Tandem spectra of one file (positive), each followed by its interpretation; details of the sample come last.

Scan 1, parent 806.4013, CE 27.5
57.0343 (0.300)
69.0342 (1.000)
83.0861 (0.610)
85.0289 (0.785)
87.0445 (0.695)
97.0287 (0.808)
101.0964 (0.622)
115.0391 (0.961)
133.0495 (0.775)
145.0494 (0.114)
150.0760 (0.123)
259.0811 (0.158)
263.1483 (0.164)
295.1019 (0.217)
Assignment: Small ions: 150.0760 C5H12NO4+, 145.0494 C6H9O4+, 133.0495 C5H9O4+, 115.0391 C5H7O3+, 101.0964 C6H13O+, 97.0287 C5H5O2+, 87.0445 C4H7O2+, 85.0289 C4H5O2+, 83.0861 C6H11+.

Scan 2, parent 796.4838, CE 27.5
69.0342 (0.246) C4H5O+
81.0340 (0.109) C5H5O+
85.0289 (1.000) C4H5O2+
95.0860 (0.135) C7H11+
97.0286 (0.300) C5H5O2+
107.0859 (0.142) C8H11+
119.0856 (0.112) C9H11+
127.0390 (0.184) C6H7O3+
145.0495 (0.215) C6H9O4+
229.1946 (0.127) C17H25+
437.3405 (0.184) C30H45O2+
455.3517 (0.317) C30H47O3+
537.2815 (0.120)
538.2845 (0.126) C24H44NO12+
Assignment: Best ion formula, uncertain: C42H70NO13+. Confidence 0.69.

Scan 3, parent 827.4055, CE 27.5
67.0549 (0.262) C5H7+
69.0341 (0.378) C4H5O+
85.0289 (0.339) C4H5O2+
93.0701 (0.160) C7H9+
95.0495 (0.390) C6H7O+
105.0702 (0.179) C8H9+
107.0858 (0.157) C8H11+
113.0599 (0.559) C6H9O2+
119.0856 (0.185) C9H11+
161.1323 (0.210) C12H17+
215.1794 (0.175) C16H23+
337.2160 (0.241) C23H29O2+
355.2262 (1.000) C23H31O3+
373.2366 (0.457) C23H33O4+
Assignment: Best ion formula, uncertain: C41H63O17+. Likely class: Steroids and steroid derivatives. Confidence 0.80.

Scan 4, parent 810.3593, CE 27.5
57.0343 (0.255) C3H5O+
69.0341 (0.904) C4H5O+
85.0289 (1.000) C4H5O2+
85.0652 (0.357) C5H9O+
87.0445 (0.590) C4H7O2+
97.0287 (0.819) C5H5O2+
115.0391 (0.751) C5H7O3+
127.0390 (0.225) C6H7O3+
133.0494 (0.624) C5H9O4+
145.0495 (0.321) C6H9O4+
199.0962 (0.257) C10H15O4+
229.1068 (0.175) C11H17O5+
259.0812 (0.132) C11H15O7+
295.1019 (0.140) C11H19O9+
Assignment: Best ion formula, uncertain: C32H60NO22+. Confidence 0.58.

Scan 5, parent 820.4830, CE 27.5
57.0343 (0.024)
57.0706 (0.044) C4H9+
59.0499 (0.098) C3H7O+
67.0549 (0.243) C5H7+
69.0342 (0.136) C4H5O+
71.0498 (0.167) C4H7O+
85.0653 (0.226) C5H9O+
87.0445 (0.067) C4H7O2+
95.0495 (0.456) C6H7O+
97.0651 (0.055) C6H9O+
113.0599 (1.000) C6H9O2+
145.0858 (0.323) C7H13O3+
175.0749 (0.023)
371.2210 (0.260) C23H31O4+
Assignment: Best ion formula, uncertain: C44H70NO13+. Confidence 0.79.

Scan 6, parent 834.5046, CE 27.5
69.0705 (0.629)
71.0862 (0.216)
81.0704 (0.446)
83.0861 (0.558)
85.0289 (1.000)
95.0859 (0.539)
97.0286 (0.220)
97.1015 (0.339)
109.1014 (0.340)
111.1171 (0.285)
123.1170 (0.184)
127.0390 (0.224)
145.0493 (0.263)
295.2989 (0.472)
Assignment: Small ions: 127.0390 C6H7O3+, 123.1170 C9H15+, 111.1171 C8H15+, 109.1014 C8H13+, 97.1015 C7H13+, 97.0286 C5H5O2+, 95.0859 C7H11+, 85.0289 C4H5O2+, 83.0861 C6H11+, 81.0704 C6H9+.

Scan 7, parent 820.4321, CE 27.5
61.0291 (0.087) C2H5O2+
69.0341 (0.144) C4H5O+
81.0340 (0.059) C5H5O+
85.0288 (1.000) C4H5O2+
97.0286 (0.268) C5H5O2+
109.0286 (0.087) C6H5O2+
127.0388 (0.237) C6H7O3+
145.0493 (0.321) C6H9O4+
149.1322 (0.050) C11H17+
161.1321 (0.071) C12H17+
163.0597 (0.161) C6H11O5+
281.2256 (0.090) C21H29+
299.2361 (0.142)
325.1122 (0.117) C12H21O10+
Assignment: Tentatively CC(=O)C1CCC2C3CC=C4CC(OC5OC(COC6OC(CO)C(O)C(O)C6O)C(O)C(O)C5OC5OC(CO)C(O)C(O)C5O)CCC4(C)C3CCC12C or a related isomer (C39H62O17, [M+NH4]+). Confidence 0.51.

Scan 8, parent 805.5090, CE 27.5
57.0342 (0.300) C3H5O+
67.0549 (0.792) C5H7+
79.0548 (0.610) C6H7+
81.0704 (1.000) C6H9+
91.0547 (0.458) C7H7+
93.0702 (0.565) C7H9+
95.0495 (0.587) C6H7O+
107.0856 (0.297) C8H11+
109.0651 (0.793) C7H9O+
135.0803 (0.426) C9H11O+
273.1844 (0.299) C18H25O2+
291.1949 (0.848) C18H27O3+
335.2571 (0.371)
625.4446 (0.848) C39H61O6+ (C6H12O6 lost)
Assignment: Best ion formula, uncertain: C45H73O12+. Confidence 0.53.

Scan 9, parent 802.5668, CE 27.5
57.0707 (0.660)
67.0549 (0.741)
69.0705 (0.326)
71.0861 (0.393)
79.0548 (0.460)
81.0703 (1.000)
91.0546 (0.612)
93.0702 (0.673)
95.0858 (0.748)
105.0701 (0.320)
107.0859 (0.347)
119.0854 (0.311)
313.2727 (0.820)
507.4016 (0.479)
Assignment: Small ions: 119.0854 C9H11+, 107.0859 C8H11+, 105.0701 C8H9+, 95.0858 C7H11+, 93.0702 C7H9+, 91.0546 C7H7+, 81.0703 C6H9+, 79.0548 C6H7+, 71.0861 C5H11+, 69.0705 C5H9+. Commonly read as 91.0546 (benzyl or tropylium), though other structures fit.

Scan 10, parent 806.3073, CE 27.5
69.0342 (0.076) C4H5O+
85.0289 (0.112) C4H5O2+
87.0445 (0.046) C4H7O2+
91.0546 (0.245) C7H7+
97.0287 (0.077) C5H5O2+
115.0391 (0.054) C5H7O3+
119.0492 (0.252) C8H7O+
133.0495 (0.044) C5H9O4+
147.0439 (0.256) C9H7O2+
175.0387 (0.480) C10H7O3+
180.0862 (0.031)
192.0413 (0.120) C10H8O4+•
207.0649 (1.000) C11H11O4+
225.0753 (0.464) C11H13O5+
Assignment: Best ion formula, uncertain: C35H52NO20+. Confidence 0.59.
Chance of each structure for C35H48O20 [M+NH4]+: COC1(OC)C=C(C=CC(=O)CC(=O)C=CC2=CC(OC)(OC)C(O)(OC3OC(CO)C(O)C(O)C3O)C=C2)C=CC1(O)OC1OC(CO)C(O)C(O)C1O, p=0.19; other, p=0.81

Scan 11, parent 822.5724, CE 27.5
67.0549 (0.394) C5H7+
69.0705 (0.174) C5H9+
79.0548 (0.187) C6H7+
81.0704 (0.426) C6H9+
91.0546 (0.214) C7H7+
93.0702 (0.206) C7H9+
95.0858 (0.392) C7H11+
107.0858 (0.133) C8H11+
109.1014 (0.178) C8H13+
119.0492 (0.326) C8H7O+
121.1012 (0.168) C9H13+
147.0439 (1.000) C9H7O2+
605.4781 (0.116) C37H65O6+
623.4852 (0.134)
Assignment: Best ion formula, uncertain: C46H80NO11+. Confidence 0.63.
Chance of each structure for C46H76O11 [M+NH4]+: Oligomycin F, CCC(O)CC1OC2(CCC1C)OC1CCC(CC)C=CC=CCC(C)C(O)C(C)(O)C(=O)C(C)C(O)C(C)C(=O)C(C)C(O)C(C)C=CC(=O)OC(C1C)C2C, p=0.14; CCC1C=CC=CCC(C)C(O)C(C)(O)C(=O)C(C)C(O)C(C)C(=O)C(C)C(O)C(C)C=CC(=O)OC2C(C)C(CC1)OC1(CCC(C)C(CC(C)(C)O)O1)C2C, p=0.07; 44-Homooligomycin A, CCC1C=CC=CCC(C)C(O)C(C)(O)C(=O)C(C)C(O)C(C)C(=O)C(C)C(O)C(C)C=CC(=O)OC2C(C)C(CC1)OC1(CCC(C)C(CC(C)O)O1)C2CC, p=0.04; other, p=0.75

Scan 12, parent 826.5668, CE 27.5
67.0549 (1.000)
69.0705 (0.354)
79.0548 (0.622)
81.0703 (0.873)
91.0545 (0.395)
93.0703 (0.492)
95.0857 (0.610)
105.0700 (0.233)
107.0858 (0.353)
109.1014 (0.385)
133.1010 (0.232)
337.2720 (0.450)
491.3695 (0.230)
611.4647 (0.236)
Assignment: Small ions: 133.1010 C10H13+, 109.1014 C8H13+, 107.0858 C8H11+, 105.0700 C8H9+, 95.0857 C7H11+, 93.0703 C7H9+, 91.0545 C7H7+, 81.0703 C6H9+. Commonly read as 91.0545 (benzyl or tropylium), though other structures fit.

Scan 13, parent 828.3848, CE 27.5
69.0341 (0.896) C4H5O+
85.0289 (0.951) C4H5O2+
87.0445 (0.700) C4H7O2+
97.0287 (0.804) C5H5O2+
105.0702 (0.118) C8H9+
115.0390 (1.000) C5H7O3+
127.0387 (0.178) C6H7O3+
133.0493 (0.831) C5H9O4+
145.0494 (0.267) C6H9O4+
150.0759 (0.170) C5H12NO4+
259.0804 (0.147)
285.1321 (0.192)
295.1015 (0.233)
434.2014 (0.226) C19H32NO10+
Assignment: Best ion formula, uncertain: C36H62NO20+. Confidence 0.58.

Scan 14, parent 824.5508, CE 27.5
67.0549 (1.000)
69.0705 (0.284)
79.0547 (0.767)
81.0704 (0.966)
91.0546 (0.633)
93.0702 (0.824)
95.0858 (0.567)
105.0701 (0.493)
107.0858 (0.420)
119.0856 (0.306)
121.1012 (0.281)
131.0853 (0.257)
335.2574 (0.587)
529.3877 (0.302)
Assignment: Small ions: 131.0853 C10H11+, 121.1012 C9H13+, 119.0856 C9H11+, 107.0858 C8H11+, 105.0701 C8H9+, 95.0858 C7H11+, 93.0702 C7H9+, 91.0546 C7H7+, 81.0704 C6H9+, 79.0547 C6H7+. Commonly read as 91.0546 (benzyl or tropylium), though other structures fit.

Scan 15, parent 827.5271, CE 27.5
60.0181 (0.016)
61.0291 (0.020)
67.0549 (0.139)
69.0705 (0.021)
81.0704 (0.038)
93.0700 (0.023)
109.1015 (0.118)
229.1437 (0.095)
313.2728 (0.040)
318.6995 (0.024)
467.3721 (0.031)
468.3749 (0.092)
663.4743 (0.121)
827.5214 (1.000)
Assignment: Small ions: 109.1015 C8H13+, 93.0700 C7H9+, 81.0704 C6H9+.

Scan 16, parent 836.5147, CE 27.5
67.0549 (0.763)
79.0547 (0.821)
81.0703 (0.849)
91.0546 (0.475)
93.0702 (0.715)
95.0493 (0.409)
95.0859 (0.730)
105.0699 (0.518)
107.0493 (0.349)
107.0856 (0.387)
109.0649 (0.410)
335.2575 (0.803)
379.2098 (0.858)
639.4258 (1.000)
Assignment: Small ions: 109.0649 C7H9O+, 107.0856 C8H11+, 107.0493 C7H7O+, 105.0699 C8H9+, 95.0859 C7H11+, 95.0493 C6H7O+, 93.0702 C7H9+, 91.0546 C7H7+, 81.0703 C6H9+, 79.0547 C6H7+. Commonly read as 91.0546 (benzyl or tropylium), though other structures fit.

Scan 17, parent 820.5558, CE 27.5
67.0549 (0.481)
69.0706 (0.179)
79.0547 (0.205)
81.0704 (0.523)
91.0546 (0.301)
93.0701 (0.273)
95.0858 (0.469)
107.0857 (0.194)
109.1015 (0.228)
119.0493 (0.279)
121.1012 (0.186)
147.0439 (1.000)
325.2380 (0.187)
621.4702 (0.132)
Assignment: Small ions: 121.1012 C9H13+, 109.1015 C8H13+, 107.0857 C8H11+, 95.0858 C7H11+, 93.0701 C7H9+, 91.0546 C7H7+, 81.0704 C6H9+, 79.0547 C6H7+. Commonly read as 91.0546 (benzyl or tropylium), though other structures fit.

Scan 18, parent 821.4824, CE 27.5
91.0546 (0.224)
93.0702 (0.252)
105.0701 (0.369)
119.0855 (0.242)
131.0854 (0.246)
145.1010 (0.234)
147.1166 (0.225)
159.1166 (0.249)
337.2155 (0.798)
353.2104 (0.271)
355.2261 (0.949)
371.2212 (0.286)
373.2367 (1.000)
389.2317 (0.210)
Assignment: Small ions: 159.1166 C12H15+, 147.1166 C11H15+, 145.1010 C11H13+, 131.0854 C10H11+, 119.0855 C9H11+, 105.0701 C8H9+, 93.0702 C7H9+, 91.0546 C7H7+. Commonly read as 91.0546 (benzyl or tropylium), though other structures fit.

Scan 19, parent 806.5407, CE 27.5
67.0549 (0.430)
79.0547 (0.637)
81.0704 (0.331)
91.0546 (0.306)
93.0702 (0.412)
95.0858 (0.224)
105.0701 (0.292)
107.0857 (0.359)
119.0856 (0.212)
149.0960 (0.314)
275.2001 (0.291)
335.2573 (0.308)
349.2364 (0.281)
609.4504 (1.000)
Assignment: Small ions: 149.0960 C10H13O+, 119.0856 C9H11+, 107.0857 C8H11+, 105.0701 C8H9+, 95.0858 C7H11+, 93.0702 C7H9+, 91.0546 C7H7+, 81.0704 C6H9+, 79.0547 C6H7+. Commonly read as 91.0546 (benzyl or tropylium), though other structures fit.

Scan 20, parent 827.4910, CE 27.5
61.0291 (0.056) C2H5O2+
67.0549 (0.076) C5H7+
69.0342 (0.039) C4H5O+
73.0290 (0.040) C3H5O2+
79.0548 (0.069) C6H7+
81.0704 (0.073) C6H9+
85.0289 (0.052) C4H5O2+
91.0546 (0.034) C7H7+
93.0703 (0.058) C7H9+
95.0857 (0.051) C7H11+
97.0288 (0.056) C5H5O2+
519.2916 (0.060) C27H44NaO8+
549.2687 (0.032)
827.4899 (1.000) C45H72NaO12+ (precursor)
Assignment: C45H72NaO12+; most likely C45H72O12 as [M+Na]+. No structure assigned. Confidence 0.78.

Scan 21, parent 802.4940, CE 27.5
69.0705 (0.559) C5H9+
81.0705 (0.420) C6H9+
83.0861 (0.482) C6H11+
85.0289 (0.585) C4H5O2+
95.0859 (0.657) C7H11+
105.0701 (0.279) C8H9+
109.1012 (0.397) C8H13+
113.0600 (0.386) C6H9O2+
133.1010 (0.304) C10H13+
145.1010 (0.450) C11H13+
407.3291 (0.717)
425.3398 (1.000)
537.2808 (0.605)
553.2551 (0.290)
Assignment: Best ion formula, uncertain: C41H72NO14+. Confidence 0.64.

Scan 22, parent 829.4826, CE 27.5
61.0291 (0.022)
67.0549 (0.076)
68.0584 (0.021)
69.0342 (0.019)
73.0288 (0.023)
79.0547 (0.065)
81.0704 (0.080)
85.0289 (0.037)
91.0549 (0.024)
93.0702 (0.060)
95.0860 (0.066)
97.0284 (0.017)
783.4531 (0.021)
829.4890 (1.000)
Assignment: Small ions: 97.0284 C5H5O2+, 95.0860 C7H11+, 93.0702 C7H9+, 85.0289 C4H5O2+, 81.0704 C6H9+, 79.0547 C6H7+, 73.0288 C3H5O2+.

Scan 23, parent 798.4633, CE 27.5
59.0499 (0.426) C3H7O+
69.0341 (0.541) C4H5O+
81.0339 (0.480) C5H5O+
83.0497 (0.853) C5H7O+
85.0289 (0.643) C4H5O2+
95.0494 (0.815) C6H7O+
97.0287 (1.000) C5H5O2+
101.0599 (0.328) C5H9O2+
109.0287 (0.478) C6H5O2+
113.0600 (0.289) C6H9O2+
127.0389 (0.561) C6H7O3+
145.0493 (0.370) C6H9O4+
245.1013 (0.513) C11H17O6+
263.1124 (0.306) C11H19O7+
Assignment: C41H68NO14+; most likely C41H64O14 as [M+NH4]+. No structure assigned. Confidence 0.78.

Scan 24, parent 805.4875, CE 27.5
81.0704 (0.157) C6H9+
93.0702 (0.163) C7H9+
105.0701 (0.224) C8H9+
107.0857 (0.165) C8H11+
119.0856 (0.181) C9H11+
131.0854 (0.186) C10H11+
143.0854 (0.152) C11H11+
147.1166 (0.160) C11H15+
159.1167 (0.170) C12H15+
161.1320 (0.155) C12H17+
175.0750 (0.157) C11H11O2+
337.2154 (0.756) C23H29O2+
355.2259 (0.862) C23H31O3+
373.2364 (1.000) C23H33O4+
Assignment: Best ion formula, uncertain: C48H69O10+. Confidence 0.57.

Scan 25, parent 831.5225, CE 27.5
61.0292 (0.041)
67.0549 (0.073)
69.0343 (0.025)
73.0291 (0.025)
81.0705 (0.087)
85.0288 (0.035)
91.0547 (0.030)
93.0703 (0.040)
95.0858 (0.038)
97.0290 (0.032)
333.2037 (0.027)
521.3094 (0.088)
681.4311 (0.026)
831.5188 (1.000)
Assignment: Small ions: 97.0290 C5H5O2+, 95.0858 C7H11+, 93.0703 C7H9+, 91.0547 C7H7+, 85.0288 C4H5O2+, 81.0705 C6H9+. Commonly read as 91.0547 (benzyl or tropylium), though other structures fit.

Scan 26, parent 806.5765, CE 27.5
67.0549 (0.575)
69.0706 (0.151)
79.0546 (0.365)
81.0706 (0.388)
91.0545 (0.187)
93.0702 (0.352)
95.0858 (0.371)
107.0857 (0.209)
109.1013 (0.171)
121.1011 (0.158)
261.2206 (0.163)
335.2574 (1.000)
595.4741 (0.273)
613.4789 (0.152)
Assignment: Small ions: 121.1011 C9H13+, 109.1013 C8H13+, 107.0857 C8H11+, 95.0858 C7H11+, 93.0702 C7H9+, 91.0545 C7H7+, 79.0546 C6H7+. Commonly read as 91.0545 (benzyl or tropylium), though other structures fit.

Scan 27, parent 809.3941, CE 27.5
61.0291 (0.158) C2H5O2+
67.0549 (0.195) C5H7+
69.0341 (0.407) C4H5O+
79.0547 (0.137) C6H7+
81.0340 (0.137) C5H5O+
85.0289 (1.000) C4H5O2+
95.0494 (0.344) C6H7O+
97.0287 (0.307) C5H5O2+
97.0651 (0.427) C6H9O+
113.0599 (0.851) C6H9O2+
127.0389 (0.237) C6H7O3+
145.0493 (0.240) C6H9O4+
355.2260 (0.129) C23H31O3+
373.2367 (0.475) C23H33O4+
Assignment: Best ion formula, uncertain: C41H61O16+. Confidence 0.66.

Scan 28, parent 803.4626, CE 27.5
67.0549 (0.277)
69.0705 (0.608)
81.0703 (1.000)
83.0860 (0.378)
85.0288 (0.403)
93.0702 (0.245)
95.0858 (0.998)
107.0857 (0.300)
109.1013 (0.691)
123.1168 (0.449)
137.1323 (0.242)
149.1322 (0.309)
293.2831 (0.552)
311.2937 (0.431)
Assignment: Small ions: 149.1322 C11H17+, 137.1323 C10H17+, 123.1168 C9H15+, 109.1013 C8H13+, 107.0857 C8H11+, 95.0858 C7H11+, 93.0702 C7H9+, 85.0288 C4H5O2+, 83.0860 C6H11+, 81.0703 C6H9+, 69.0705 C5H9+.

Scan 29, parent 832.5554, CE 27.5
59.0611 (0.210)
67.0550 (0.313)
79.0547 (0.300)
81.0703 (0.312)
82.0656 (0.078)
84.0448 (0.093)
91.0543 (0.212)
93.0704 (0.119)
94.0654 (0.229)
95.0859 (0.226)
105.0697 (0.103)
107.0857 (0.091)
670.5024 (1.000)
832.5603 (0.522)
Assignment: Neutral losses: C6H10O5 to 670.5024. Small ions: 107.0857 C8H11+, 105.0697 C8H9+, 95.0859 C7H11+, 94.0654 C6H8N+, 93.0704 C7H9+, 91.0543 C7H7+, 84.0448 C4H6NO+, 82.0656 C5H8N+, 81.0703 C6H9+, 79.0547 C6H7+. Commonly read as 91.0543 (benzyl or tropylium), though other structures fit.

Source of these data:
Organism listed for the study: Crataegus pinnatifida
MS platform: Q Exactive
Title: Reference metabolome of Crataegus pinnatifida, several tissues, redundant spectra removed
